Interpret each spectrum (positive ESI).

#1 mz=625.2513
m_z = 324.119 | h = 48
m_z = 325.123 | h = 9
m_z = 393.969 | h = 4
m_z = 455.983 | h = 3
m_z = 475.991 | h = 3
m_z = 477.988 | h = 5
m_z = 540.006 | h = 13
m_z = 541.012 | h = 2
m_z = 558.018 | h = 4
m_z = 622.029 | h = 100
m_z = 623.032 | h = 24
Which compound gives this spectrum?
Tentative composition C36H37N2O8+. Much of the strong signal is not assigned to this ion. tR 1.5 min.

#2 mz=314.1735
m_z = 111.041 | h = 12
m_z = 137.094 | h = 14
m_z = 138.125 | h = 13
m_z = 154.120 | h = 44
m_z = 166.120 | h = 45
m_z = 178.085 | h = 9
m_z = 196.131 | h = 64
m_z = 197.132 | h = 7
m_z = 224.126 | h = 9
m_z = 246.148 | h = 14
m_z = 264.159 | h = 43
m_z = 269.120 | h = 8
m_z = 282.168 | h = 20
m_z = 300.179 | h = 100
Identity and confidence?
Tentative composition C19H24NO3+. A better scan would help confirm this. tR 2.3 min.
Peaks: m/z 137.094 C9H13O+ loss of C10H11NO2; m/z 138.125 C9H16N+ loss of C10H8O3; m/z 154.120 C9H16NO+ loss of C10H8O2; m/z 166.120 C10H16NO+ loss of C9H8O2; m/z 178.085 C10H12NO2+ loss of C9H12O; m/z 196.131 C11H18NO2+ loss of C8H6O; m/z 224.126 C12H18NO3+ loss of C7H6; m/z 246.148 C15H20NO2+ loss of C4H4O; m/z 264.159 C15H22NO3+ loss of C4H2

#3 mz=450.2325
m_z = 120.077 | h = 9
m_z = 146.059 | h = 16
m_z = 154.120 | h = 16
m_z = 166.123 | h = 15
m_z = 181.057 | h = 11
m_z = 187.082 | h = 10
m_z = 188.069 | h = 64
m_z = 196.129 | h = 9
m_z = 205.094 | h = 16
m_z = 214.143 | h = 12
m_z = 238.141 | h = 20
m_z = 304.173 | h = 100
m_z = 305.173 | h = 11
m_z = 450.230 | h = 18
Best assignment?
Neutral losses: C6H10O4 to 304.173. Fragments with one fitting formula: 166.123 C10H16NO+. No formula scored well. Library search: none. tR 2.3 min.

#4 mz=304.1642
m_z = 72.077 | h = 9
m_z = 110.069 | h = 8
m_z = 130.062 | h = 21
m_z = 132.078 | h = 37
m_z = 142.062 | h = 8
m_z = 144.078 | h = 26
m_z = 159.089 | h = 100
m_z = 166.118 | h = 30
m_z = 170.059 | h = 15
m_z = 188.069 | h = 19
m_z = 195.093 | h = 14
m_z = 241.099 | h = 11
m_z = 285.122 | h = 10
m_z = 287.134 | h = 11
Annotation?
Tentatively tryptophylvaline, CC(C)C(NC(=O)C(N)Cc1c[nH]c2ccccc12)C(=O)O or a related isomer (C16H21N3O3, [M+H]+). tR 2.4 min.
Possible structures for C16H21N3O3 [M+H]+ (probability): tryptophylvaline, CC(C)C(NC(=O)C(N)Cc1c[nH]c2ccccc12)C(=O)O, p=0.68; something else, p=0.32
Peaks: m/z 110.069 C5H8N3+ loss of C11H14O3; m/z 132.078 C9H10N+ loss of C7H12N2O3; m/z 142.062 C10H8N+ loss of C6H14N2O3; m/z 159.089 C10H11N2+ loss of C6H11NO3; m/z 166.118 C5H16N3O3+ loss of C11H6; m/z 170.059 C11H8NO+ loss of C5H14N2O2; m/z 188.069 C11H10NO2+ loss of C5H12N2O; m/z 287.134 C16H19N2O3+ loss of NH3

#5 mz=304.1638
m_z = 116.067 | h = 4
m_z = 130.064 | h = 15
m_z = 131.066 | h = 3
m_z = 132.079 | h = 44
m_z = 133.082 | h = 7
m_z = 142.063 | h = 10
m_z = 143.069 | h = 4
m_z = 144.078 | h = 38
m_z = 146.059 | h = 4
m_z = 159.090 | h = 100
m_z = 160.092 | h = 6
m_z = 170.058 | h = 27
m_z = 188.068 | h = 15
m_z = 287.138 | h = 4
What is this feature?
[M+H]+ of C16H21N3O3; probably tryptophylvaline, CC(C)C(NC(=O)C(N)Cc1c[nH]c2ccccc12)C(=O)O or a near isomer. Class: Carboxylic acids and derivatives. tR 2.4 min.
Possible structures for C16H21N3O3 [M+H]+ (probability): tryptophylvaline, CC(C)C(NC(=O)C(N)Cc1c[nH]c2ccccc12)C(=O)O, p=0.72; something else, p=0.28
Peaks: m/z 130.064 C9H8N+ loss of C7H14N2O3; m/z 132.079 C9H10N+ loss of C7H12N2O3; m/z 142.063 C10H8N+ loss of C6H14N2O3; m/z 144.078 C10H10N+ loss of C6H12N2O3; m/z 146.059 C9H8NO+ loss of C7H14N2O2; m/z 159.090 C10H11N2+ loss of C6H11NO3; m/z 170.058 C11H8NO+ loss of C5H14N2O2; m/z 188.068 C11H10NO2+ loss of C5H12N2O; m/z 287.138 C16H19N2O3+ loss of NH3

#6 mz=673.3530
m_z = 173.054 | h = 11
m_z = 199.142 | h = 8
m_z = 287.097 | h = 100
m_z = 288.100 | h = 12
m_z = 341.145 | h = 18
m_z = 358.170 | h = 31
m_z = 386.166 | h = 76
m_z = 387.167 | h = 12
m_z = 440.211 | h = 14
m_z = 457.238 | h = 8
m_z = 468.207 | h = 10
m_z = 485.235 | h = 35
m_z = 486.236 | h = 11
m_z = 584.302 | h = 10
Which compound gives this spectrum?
Tentative composition C28H49N8O11+. tR 2.5 min.
Possible structures for C28H48N8O11 [M+H]+ (probability): CC(NC(=O)C(NC(=O)C(NC(=O)C(NC(=O)C(CC(N)=O)NC(=O)CNC(=O)C(N)CC(=O)O)C(C)C)C(C)C)C(C)C)C(=O)O (in silico), p=0.15; something else, p=0.85
Peaks: m/z 584.302 C25H42N7O9+ loss of C3H7NO2

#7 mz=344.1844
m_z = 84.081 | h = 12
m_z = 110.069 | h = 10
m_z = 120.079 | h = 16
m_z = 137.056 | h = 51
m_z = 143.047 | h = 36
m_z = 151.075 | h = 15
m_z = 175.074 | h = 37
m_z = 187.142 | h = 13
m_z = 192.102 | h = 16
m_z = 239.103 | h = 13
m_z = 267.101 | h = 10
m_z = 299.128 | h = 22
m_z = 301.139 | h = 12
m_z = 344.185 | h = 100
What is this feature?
Tentative composition C20H26NO4+. tR 2.7 min.
Peaks: m/z 84.081 C5H10N+; m/z 120.079 C8H10N+; m/z 143.047 C10H7O+; m/z 151.075 C9H11O2+ loss of C11H15NO2; m/z 175.074 C11H11O2+ loss of C9H15NO2; m/z 192.102 C11H14NO2+ loss of C9H12O2; m/z 239.103 C16H15O2+ loss of C4H11NO2; m/z 267.101 C17H15O3+ loss of C3H11NO; m/z 299.128 C18H19O4+ loss of C2H7N; m/z 301.139 C18H21O4+ loss of C2H5N; m/z 344.185 C20H26NO4+ (precursor)

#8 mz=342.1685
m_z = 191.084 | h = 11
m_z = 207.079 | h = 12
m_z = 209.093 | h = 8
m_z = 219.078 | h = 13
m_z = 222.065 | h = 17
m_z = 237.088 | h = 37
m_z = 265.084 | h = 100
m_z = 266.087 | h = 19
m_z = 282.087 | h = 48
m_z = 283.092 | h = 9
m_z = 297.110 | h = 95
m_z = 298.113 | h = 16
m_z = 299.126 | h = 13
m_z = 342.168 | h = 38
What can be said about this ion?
Composition C20H24NO4+; not identified further. Class: Aporphines. tR 2.8 min.
Possible structures for C20H23NO4 [M+H]+ (probability): Magnoflorine, COc1cc2c3c(c1[O-])-c1c(ccc(OC)c1O)CC3[N+](C)(C)CC2, p=0.30; something else, p=0.70
Peaks: m/z 191.084 C15H11+ loss of C5H13NO4; m/z 207.079 C15H11O+ loss of C5H13NO3; m/z 209.093 C15H13O+ loss of C5H11NO3; m/z 237.088 C16H13O2+ loss of C4H11NO2; m/z 265.084 C17H13O3+ loss of C3H11NO; m/z 297.110 C18H17O4+ loss of C2H7N; m/z 299.126 C18H19O4+ loss of C2H5N; m/z 342.168 C20H24NO4+ (precursor)

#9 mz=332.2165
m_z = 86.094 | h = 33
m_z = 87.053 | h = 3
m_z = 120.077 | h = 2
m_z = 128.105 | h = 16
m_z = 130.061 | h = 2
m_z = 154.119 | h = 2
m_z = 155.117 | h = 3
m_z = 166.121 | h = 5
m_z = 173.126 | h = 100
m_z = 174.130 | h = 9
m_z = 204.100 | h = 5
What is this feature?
Tentatively Ser-Ile-Leu, CCC(C)C(NC(=O)C(N)CO)C(=O)NC(CC(C)C)C(=O)O or a related isomer (C15H29N3O5, [M+H]+). Class: Carboxylic acids and derivatives. tR 2.9 min.
Possible structures for C15H29N3O5 [M+H]+ (probability): Ser-Ile-Ile, CCC(C)C(NC(=O)C(NC(=O)C(N)CO)C(C)CC)C(=O)O, p=0.16; Ser-Ile-Leu, CCC(C)C(NC(=O)C(N)CO)C(=O)NC(CC(C)C)C(=O)O, p=0.10; Ser-Leu-Leu, CC(C)CC(NC(=O)C(CC(C)C)NC(=O)C(N)CO)C(=O)O, p=0.04; Ser-Leu-Ile, CCC(C)C(NC(=O)C(CC(C)C)NC(=O)C(N)CO)C(=O)O, p=0.04; something else, p=0.66
Peaks: m/z 86.094 C5H12N+; m/z 128.105 C7H14NO+; m/z 166.121 C10H16NO+ loss of C5H14N2O4; m/z 173.126 C8H17N2O2+ loss of C7H13NO3; m/z 204.100 C12H14NO2+ loss of C3H16N2O3

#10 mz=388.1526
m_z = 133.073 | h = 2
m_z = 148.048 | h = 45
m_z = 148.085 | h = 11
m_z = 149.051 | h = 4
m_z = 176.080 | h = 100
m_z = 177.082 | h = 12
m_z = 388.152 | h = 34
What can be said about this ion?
Tentatively 4'-hydroxytrazodone, O=c1n(CCCN2CCN(c3ccc(O)c(Cl)c3)CC2)nc2ccccn12 (C19H22ClN5O2, [M+H]+). Class: Diazinanes. tR 2.9 min.
Possible structures for C19H22ClN5O2 [M+H]+ (probability): 4'-hydroxytrazodone, O=c1n(CCCN2CCN(c3ccc(O)c(Cl)c3)CC2)nc2ccccn12, p=0.63; O=c1n(CCC[N+]2([O-])CCN(c3cccc(Cl)c3)CC2)nc2ccccn12, p=0.04; something else, p=0.33
Peaks: m/z 148.048 C7H6N3O+; m/z 148.085 C8H10N3+; m/z 176.080 C9H10N3O+; m/z 388.152 C19H23ClN5O2+ (precursor)

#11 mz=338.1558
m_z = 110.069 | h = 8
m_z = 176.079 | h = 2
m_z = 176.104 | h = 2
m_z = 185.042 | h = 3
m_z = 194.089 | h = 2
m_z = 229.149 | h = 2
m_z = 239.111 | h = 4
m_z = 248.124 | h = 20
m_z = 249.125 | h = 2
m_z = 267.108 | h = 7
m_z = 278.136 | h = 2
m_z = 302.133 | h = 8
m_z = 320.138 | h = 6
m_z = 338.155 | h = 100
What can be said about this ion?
Ion C15H25NNaO6+, likely [M+Na]+ of C15H25NO6; structure open. A better scan would help confirm this. tR 3.1 min.
Peaks: m/z 176.104 C9H15NNaO+ loss of C6H10O5; m/z 338.155 C15H25NNaO6+ (precursor)

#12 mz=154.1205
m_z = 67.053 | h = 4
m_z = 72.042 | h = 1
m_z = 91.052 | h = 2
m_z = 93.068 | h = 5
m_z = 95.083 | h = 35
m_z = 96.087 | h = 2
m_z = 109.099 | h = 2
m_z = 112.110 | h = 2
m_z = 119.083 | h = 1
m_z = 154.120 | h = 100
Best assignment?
Composition C9H16NO+; not identified further. A better scan would help confirm this. tR 3.5 min.
Peaks: m/z 67.053 C5H7+ loss of C4H9NO; m/z 91.052 C7H7+ loss of C2H9NO; m/z 93.068 C7H9+ loss of C2H7NO; m/z 95.083 C7H11+ loss of C2H5NO; m/z 109.099 C8H13+ loss of CH3NO; m/z 112.110 C7H14N+ loss of C2H2O; m/z 154.120 C9H16NO+ (precursor)

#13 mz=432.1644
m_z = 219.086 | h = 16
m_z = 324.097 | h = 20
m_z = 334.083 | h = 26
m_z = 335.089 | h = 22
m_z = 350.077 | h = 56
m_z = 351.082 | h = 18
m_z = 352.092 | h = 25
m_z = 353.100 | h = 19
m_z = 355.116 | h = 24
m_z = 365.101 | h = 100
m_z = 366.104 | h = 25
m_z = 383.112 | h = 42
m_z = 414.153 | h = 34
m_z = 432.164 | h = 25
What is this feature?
Tentatively Oxynarcotine, CNCCc1cc2c(c(OC)c1CC(=O)c1ccc(OC)c(OC)c1C(=O)O)OCO2 (C22H25NO8, [M+H]+). Class: Stilbenes. tR 3.6 min.
Possible structures for C22H25NO8 [M+H]+ (probability): Oxynarcotine, CNCCc1cc2c(c(OC)c1CC(=O)c1ccc(OC)c(OC)c1C(=O)O)OCO2, p=0.56; COc1ccc(C(O)C2c3c(cc4c(c3OC)OCO4)CCN2C)c(C(=O)O)c1OC, p=0.07; something else, p=0.37
Peaks: m/z 219.086 C9H15O6+; m/z 335.089 C20H15O5+ loss of C2H11NO3; m/z 353.100 C20H17O6+ loss of C2H9NO2; m/z 355.116 C20H19O6+ loss of C2H7NO2; m/z 365.101 C21H17O6+ loss of CH9NO2; m/z 383.112 C21H19O7+ loss of CH7NO; m/z 414.153 C22H24NO7+ loss of H2O; m/z 432.164 C22H26NO8+ (precursor)

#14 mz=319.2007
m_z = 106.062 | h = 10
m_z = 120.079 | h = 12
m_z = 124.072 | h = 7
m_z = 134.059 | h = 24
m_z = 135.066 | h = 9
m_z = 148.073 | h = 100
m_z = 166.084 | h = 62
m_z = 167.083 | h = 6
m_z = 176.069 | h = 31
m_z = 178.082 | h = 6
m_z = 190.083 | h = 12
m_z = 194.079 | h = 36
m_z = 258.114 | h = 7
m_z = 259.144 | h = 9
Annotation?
Ion C18H27N2O3+, likely [M+H]+ of C18H26N2O3; structure open. Class: Carboxylic acids and derivatives. A better scan would help confirm this. tR 3.8 min.
Possible structures for C18H26N2O3 [M+H]+ (probability): NC(Cc1ccccc1)C(=O)NCC1(CC(=O)O)CCCCC1, p=0.41; something else, p=0.59
Peaks: m/z 106.062 C7H8N+; m/z 120.079 C8H10N+ loss of C10H17NO3; m/z 134.059 C8H8NO+ loss of C10H19NO2; m/z 148.073 C9H10NO+ loss of C9H17NO2; m/z 166.084 C9H12NO2+ loss of C9H15NO; m/z 167.083 C13H11+ loss of C5H16N2O3; m/z 176.069 C10H10NO2+ loss of C8H17NO; m/z 190.083 C11H12NO2+ loss of C7H15NO; m/z 194.079 C10H12NO3+ loss of C8H15N; m/z 259.144 C15H19N2O2+ loss of C3H8O

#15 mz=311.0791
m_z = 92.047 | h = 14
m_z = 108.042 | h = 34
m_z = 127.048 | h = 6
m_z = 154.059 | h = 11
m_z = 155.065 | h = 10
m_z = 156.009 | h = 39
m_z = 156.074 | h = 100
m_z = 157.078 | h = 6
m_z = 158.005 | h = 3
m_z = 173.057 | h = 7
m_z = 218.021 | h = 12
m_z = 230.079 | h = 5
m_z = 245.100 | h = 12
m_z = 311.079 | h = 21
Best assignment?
Likely Sulfadimethoxine, COc1cc(NS(=O)(=O)c2ccc(N)cc2)nc(OC)n1 (C12H14N4O4S, [M+H]+). tR 3.8 min.
Possible structures for C12H14N4O4S [M+H]+ (probability): Sulfadimethoxine, COc1cc(NS(=O)(=O)c2ccc(N)cc2)nc(OC)n1, p=0.79; sulphamoprine, COc1cc(OC)nc(NS(=O)(=O)c2ccc(N)cc2)n1, p=0.09; Sulfadoxine, COc1ncnc(NS(=O)(=O)c2ccc(N)cc2)c1OC, p=0.05; something else, p=0.07
Peaks: m/z 92.047 C6H6N+ (*c1ccc(N)cc1); m/z 127.048 C5H7N2O2+ loss of C7H8N2O2S; m/z 154.059 C6H8N3O2+ (*Nc1cc(OC)nc(OC)n1); m/z 156.074 C6H10N3O2+ (*Nc1cc(OC)nc(OC)n1); m/z 218.021 C6H8N3O4S+ (*S(=O)(=O)Nc1cc(OC)nc(OC)n1); m/z 245.100 C12H13N4O2+ loss of H2O2S; m/z 311.079 C12H15N4O4S+ (precursor)

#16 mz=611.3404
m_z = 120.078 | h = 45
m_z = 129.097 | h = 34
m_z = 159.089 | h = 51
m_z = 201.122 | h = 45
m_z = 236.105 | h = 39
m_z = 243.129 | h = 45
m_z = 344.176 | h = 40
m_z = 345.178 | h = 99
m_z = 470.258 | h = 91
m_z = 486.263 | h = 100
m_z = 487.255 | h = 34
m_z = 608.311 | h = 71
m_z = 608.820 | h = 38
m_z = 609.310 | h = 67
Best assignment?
Ion C33H47N4O7+, likely [M+H]+ of C33H46N4O7; structure open. A better scan would help confirm this. tR 3.8 min.
Peaks: m/z 120.078 C8H10N+; m/z 159.089 C10H11N2+; m/z 201.122 C9H17N2O3+; m/z 236.105 C16H14NO+; m/z 470.258 C26H36N3O5+ loss of C7H11NO2; m/z 486.263 C31H36NO4+ loss of C2H11N3O3

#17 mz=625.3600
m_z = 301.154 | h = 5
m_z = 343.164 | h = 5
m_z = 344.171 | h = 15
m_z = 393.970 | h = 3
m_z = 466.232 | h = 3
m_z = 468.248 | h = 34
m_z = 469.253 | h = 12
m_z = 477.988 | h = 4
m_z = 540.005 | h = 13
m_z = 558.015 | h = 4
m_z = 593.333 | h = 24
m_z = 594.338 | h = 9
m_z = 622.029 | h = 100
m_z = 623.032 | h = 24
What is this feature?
Composition C34H49N4O7+; not identified further. A better scan would help confirm this. Much of the strong signal is not assigned to this ion. tR 4.1 min.

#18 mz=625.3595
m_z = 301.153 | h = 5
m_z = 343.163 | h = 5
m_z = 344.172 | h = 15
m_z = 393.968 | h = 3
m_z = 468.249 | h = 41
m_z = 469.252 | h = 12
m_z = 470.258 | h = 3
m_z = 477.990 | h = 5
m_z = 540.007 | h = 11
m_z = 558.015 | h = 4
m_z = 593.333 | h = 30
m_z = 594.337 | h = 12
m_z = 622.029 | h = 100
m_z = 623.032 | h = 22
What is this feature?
Composition C34H49N4O7+; not identified further. A better scan would help confirm this. Much of the strong signal is not assigned to this ion. tR 4.1 min.

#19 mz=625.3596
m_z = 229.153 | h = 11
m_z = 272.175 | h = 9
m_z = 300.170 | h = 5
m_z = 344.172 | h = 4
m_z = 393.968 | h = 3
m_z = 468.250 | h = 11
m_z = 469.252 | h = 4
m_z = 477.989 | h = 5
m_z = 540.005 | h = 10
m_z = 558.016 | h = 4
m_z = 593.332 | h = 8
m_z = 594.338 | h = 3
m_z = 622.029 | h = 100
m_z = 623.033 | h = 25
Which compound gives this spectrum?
Composition C34H49N4O7+; not identified further. A better scan would help confirm this. Much of the strong signal is not assigned to this ion. tR 4.2 min.

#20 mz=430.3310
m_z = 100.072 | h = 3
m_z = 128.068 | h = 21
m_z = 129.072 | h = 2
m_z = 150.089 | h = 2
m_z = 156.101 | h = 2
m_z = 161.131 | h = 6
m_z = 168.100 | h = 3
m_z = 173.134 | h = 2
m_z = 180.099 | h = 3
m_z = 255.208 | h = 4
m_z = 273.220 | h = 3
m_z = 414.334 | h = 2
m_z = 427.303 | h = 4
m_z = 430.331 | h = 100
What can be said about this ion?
Ion C27H44NO3+, likely [M+H]+ of C27H43NO3; structure open. tR 4.2 min.
Peaks: m/z 128.068 C6H10NO2+; m/z 150.089 C9H12NO+; m/z 156.101 C8H14NO2+; m/z 161.131 C12H17+; m/z 168.100 C9H14NO2+; m/z 180.099 C10H14NO2+; m/z 255.208 C19H27+ loss of C8H17NO3; m/z 273.220 C19H29O+ loss of C8H15NO2; m/z 430.331 C27H44NO3+ (precursor)

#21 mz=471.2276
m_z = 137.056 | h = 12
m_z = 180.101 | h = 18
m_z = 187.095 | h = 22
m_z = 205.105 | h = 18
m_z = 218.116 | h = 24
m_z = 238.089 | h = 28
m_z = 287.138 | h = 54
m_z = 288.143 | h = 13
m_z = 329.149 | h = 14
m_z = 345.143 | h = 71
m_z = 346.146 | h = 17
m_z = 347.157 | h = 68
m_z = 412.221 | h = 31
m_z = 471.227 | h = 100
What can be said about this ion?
No formula scored well. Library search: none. tR 4.3 min.

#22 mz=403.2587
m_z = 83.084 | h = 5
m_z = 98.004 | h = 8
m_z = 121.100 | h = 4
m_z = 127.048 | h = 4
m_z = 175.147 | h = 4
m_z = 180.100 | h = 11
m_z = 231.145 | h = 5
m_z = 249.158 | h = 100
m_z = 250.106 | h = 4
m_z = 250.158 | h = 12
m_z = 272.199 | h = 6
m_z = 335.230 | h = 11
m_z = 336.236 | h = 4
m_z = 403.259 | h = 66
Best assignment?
Likely Mandelicacidbenzylester, CC(C)(NC(=O)C1CCC2C3CCC4NC(=O)C=CC4(C)C3CCC12C)C(=O)O (C23H34N2O4, [M+H]+). A better scan would help confirm this. tR 4.4 min.
Possible structures for C23H34N2O4 [M+H]+ (probability): Mandelicacidbenzylester, CC(C)(NC(=O)C1CCC2C3CCC4NC(=O)C=CC4(C)C3CCC12C)C(=O)O, p=0.71; something else, p=0.29
Peaks: m/z 83.084 C6H11+; m/z 127.048 C5H7N2O2+; m/z 180.100 C10H14NO2+; m/z 249.158 C14H21N2O2+ loss of C9H14O2; m/z 272.199 C18H26NO+ (*C1CCC2C3CCC4NC(=O)C=CC4(C)C3CCC12C); m/z 335.230 C19H31N2O3+ loss of C4H4O; m/z 403.259 C23H35N2O4+ (precursor)

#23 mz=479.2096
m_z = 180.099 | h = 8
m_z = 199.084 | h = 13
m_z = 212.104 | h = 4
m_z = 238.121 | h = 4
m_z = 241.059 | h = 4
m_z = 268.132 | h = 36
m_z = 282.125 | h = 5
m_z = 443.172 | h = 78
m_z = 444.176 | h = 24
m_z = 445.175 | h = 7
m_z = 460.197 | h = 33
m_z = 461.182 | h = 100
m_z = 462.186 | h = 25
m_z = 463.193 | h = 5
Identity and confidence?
Tentative composition C28H32ClN2O3+. A better scan would help confirm this. Much of the strong signal is not assigned to this ion. tR 4.4 min.

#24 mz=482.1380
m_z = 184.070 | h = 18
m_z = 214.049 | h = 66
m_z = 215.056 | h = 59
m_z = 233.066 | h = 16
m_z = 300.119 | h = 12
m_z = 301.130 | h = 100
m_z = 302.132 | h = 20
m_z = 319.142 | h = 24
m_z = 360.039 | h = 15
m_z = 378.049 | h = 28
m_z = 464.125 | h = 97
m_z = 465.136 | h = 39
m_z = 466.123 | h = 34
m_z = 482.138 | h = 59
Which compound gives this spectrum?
Neutral losses: H2O to 464.125. Ranked ion formulas (unconfirmed): C20H24N3O11+, score 0.49; C26H22F2NO6+, score 0.09. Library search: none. tR 4.5 min.

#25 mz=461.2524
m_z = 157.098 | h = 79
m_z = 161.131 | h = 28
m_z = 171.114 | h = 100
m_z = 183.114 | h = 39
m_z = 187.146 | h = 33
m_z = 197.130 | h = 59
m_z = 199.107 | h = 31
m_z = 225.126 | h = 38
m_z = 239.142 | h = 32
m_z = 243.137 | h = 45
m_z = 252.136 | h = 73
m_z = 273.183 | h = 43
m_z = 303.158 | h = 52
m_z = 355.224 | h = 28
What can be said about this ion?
Ion C26H37O7+, likely [M+H]+ of C26H36O7; structure open. tR 4.8 min.
Peaks: m/z 161.131 C12H17+; m/z 171.114 C13H15+; m/z 183.114 C14H15+; m/z 187.146 C14H19+; m/z 197.130 C15H17+; m/z 225.126 C16H17O+; m/z 239.142 C17H19O+; m/z 243.137 C16H19O2+; m/z 273.183 C18H25O2+ loss of C8H12O5; m/z 303.158 C18H23O4+ loss of C8H14O3; m/z 355.224 C23H31O3+ loss of C3H6O4

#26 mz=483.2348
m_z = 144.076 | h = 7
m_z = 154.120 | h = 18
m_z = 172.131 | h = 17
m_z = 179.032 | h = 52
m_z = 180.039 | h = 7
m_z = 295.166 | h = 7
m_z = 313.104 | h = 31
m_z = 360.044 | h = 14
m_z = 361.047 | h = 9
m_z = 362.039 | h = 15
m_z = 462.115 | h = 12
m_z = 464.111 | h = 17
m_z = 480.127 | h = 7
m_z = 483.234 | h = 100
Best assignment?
Tentative composition C26H36NaO7+. Another ion of the same compound would help confirm this. tR 4.8 min.

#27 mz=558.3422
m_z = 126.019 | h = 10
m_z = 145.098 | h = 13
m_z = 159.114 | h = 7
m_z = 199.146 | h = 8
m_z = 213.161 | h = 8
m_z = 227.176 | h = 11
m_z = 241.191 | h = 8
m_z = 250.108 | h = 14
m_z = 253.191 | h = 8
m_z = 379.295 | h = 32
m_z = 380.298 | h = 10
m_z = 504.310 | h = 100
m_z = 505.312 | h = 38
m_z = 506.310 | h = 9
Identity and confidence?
Tentatively CC(CCCC(C)C1CCC2C3C(O)CC4CC(O)CCC4(C)C3CC(O)C12C)C(=O)NCCS(=O)(=O)O or a related isomer (C29H51NO7S, [M+H]+). Class: Steroids and steroid derivatives. tR 5.0 min.
Possible structures for C29H51NO7S [M+H]+ (probability): CC(CCCC(C)C1CCC2C3C(O)CC4CC(O)CCC4(C)C3CC(O)C12C)C(=O)NCCS(=O)(=O)O, p=0.27; CC(CCCC(C)C1C(O)CC2C3C(O)CC4CC(O)CCC4(C)C3CCC21C)C(=O)NCCS(=O)(=O)O (in silico), p=0.06; CC(CCCC(C)C1CCC2C3C(O)CC4CC(O)CC(O)C4(C)C3CCC12C)C(=O)NCCS(=O)(=O)O, p=0.05; something else, p=0.62
Peaks: m/z 126.019 C5H4NO3+; m/z 199.146 C15H19+; m/z 213.161 C16H21+; m/z 227.176 C17H23+; m/z 241.191 C18H25+; m/z 253.191 C19H25+; m/z 379.295 C27H39O+ loss of C2H13NO6S; m/z 504.310 C29H46NO4S+ loss of 3 H2O; m/z 506.310 C25H48NO7S+ loss of C4H4

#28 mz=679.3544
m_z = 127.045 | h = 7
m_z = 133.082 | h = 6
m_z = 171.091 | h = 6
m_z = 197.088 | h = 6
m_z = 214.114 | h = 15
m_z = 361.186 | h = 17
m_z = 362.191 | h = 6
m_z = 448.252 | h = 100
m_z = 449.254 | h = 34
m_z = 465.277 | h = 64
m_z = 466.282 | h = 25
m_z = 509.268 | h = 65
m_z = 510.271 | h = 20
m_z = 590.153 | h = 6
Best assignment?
Tentatively CC(C)c1nc(CN(C)C(=O)NC(CCN2CCOCC2)C(=O)NC(CCC(Cc2ccccc2)NC(=O)O)Cc2ccccc2)cs1 or a related isomer (C36H50N6O5S, [M+H]+). Class: Carboxylic acids and derivatives. tR 5.2 min.
Possible structures for C36H50N6O5S [M+H]+ (probability): CC(C)c1nc(CN(C)C(=O)NC(CCN2CCOCC2)C(=O)NC(CCC(Cc2ccccc2)NC(=O)O)Cc2ccccc2)cs1, p=0.39; something else, p=0.61
Peaks: m/z 171.091 C11H11N2+

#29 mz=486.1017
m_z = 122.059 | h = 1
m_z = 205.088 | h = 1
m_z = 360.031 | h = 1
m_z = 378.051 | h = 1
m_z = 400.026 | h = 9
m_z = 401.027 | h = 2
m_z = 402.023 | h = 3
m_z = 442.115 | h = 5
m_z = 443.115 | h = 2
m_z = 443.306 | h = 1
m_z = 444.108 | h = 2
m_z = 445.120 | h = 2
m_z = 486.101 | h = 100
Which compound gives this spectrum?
Ion C23H23ClFNNaO6+, likely [M+Na]+ of C23H23ClFNO6; structure open. Another ion of the same compound would help confirm this. tR 5.4 min.
Peaks: m/z 442.115 C22H23ClFNNaO4+ loss of CO2; m/z 486.101 C23H23ClFNNaO6+ (precursor)

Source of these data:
Organism or sample type: Homo sapiens
MS platform: maXis
Preparation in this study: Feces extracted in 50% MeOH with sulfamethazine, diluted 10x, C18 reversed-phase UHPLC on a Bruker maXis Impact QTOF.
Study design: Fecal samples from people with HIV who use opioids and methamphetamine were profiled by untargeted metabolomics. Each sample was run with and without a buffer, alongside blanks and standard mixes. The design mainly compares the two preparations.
Extract: 50% methanol
Clinical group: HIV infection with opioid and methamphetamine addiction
Material: feces
Method: C18 RP-UHPLC, Bruker maXis Impact
Treatment: no buffer
Title: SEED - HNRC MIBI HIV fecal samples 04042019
Tags: CMI, SEED, HIV, fecal, Human
Repository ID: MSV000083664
